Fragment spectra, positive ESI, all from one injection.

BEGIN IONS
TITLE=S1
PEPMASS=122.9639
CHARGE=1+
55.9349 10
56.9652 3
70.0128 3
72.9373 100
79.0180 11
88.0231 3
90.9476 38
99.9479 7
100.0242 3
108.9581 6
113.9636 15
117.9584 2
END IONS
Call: Likely inorganic or metal-containing ion. RT = 12.0 min

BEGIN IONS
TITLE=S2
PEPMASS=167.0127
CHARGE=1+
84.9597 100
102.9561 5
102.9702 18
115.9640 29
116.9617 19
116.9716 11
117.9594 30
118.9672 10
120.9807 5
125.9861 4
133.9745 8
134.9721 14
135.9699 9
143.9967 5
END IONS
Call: Likely inorganic or metal-containing ion. RT = 12.0 min

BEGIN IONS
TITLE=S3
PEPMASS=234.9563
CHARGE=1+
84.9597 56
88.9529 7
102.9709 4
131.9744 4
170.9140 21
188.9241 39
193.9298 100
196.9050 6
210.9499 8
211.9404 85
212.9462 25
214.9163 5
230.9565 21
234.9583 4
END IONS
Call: Likely inorganic or metal-containing ion. RT = 12.0 min

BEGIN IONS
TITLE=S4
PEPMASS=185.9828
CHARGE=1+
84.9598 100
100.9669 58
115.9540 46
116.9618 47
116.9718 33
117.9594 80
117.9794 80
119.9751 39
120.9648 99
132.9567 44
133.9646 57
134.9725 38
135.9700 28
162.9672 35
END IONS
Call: Likely inorganic or metal-containing ion. This scan alone may not settle the call. RT = 12.0 min

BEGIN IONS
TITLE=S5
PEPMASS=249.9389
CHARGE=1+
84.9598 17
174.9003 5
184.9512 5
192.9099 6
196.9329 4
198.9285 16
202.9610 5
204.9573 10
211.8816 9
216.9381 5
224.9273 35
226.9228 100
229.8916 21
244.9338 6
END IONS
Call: Likely inorganic or metal-containing ion. RT = 12.0 min

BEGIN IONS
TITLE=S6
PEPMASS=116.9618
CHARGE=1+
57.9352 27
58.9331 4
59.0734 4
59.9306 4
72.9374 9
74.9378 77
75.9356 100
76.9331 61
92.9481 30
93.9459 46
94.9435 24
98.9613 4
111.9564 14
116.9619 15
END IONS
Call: Likely inorganic or metal-containing ion. RT = 12.0 min

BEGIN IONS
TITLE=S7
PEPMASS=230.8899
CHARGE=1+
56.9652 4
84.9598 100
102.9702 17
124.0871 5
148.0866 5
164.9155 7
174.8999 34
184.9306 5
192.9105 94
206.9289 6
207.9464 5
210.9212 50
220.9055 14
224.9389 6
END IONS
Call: Likely inorganic or metal-containing ion. RT = 12.0 min

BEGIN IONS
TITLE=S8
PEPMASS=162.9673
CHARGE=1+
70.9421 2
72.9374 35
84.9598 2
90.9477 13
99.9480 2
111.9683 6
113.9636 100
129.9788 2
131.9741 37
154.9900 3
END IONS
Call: Likely inorganic or metal-containing ion. RT = 12.0 min

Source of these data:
Mass spectrometer: Q Exactive
Sample: material: deoxycholic acid; method: C18 reverse phase, positive ESI, Q Exactive; run type: standard
Study: ONR Primary Bile acids
